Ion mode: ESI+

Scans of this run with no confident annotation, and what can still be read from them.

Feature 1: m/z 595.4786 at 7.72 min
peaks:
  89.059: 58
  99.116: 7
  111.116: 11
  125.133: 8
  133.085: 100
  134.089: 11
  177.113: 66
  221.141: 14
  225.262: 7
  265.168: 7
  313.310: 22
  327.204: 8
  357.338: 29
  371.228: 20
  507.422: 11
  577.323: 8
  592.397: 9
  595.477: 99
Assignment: Likely formula C32H66O9 ([M+H]+, ion C32H67O9+). This scan alone may not settle the call. Confidence 0.77.
Ranked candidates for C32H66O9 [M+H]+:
- CCCCCCCCCCCCCCCCOCCOCCOCCOCCOCCOCCOCCOCCO: 0.31
- not listed: 0.69

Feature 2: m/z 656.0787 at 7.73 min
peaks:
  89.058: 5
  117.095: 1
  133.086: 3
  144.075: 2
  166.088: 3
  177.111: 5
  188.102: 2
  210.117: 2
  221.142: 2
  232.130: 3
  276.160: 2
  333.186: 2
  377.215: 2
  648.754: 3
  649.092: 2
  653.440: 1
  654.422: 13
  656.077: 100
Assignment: Low-mass fragments fit 133.086 C6H13O3+. Often a marker: 133.086 (polyethylene glycol unit); isomers are possible.

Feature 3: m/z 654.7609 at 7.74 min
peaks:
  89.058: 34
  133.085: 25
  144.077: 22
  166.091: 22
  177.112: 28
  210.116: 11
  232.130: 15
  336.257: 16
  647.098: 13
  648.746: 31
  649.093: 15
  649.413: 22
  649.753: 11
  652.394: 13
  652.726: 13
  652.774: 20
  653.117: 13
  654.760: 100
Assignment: Low-mass fragments fit 144.077 C5H10N3O2+.
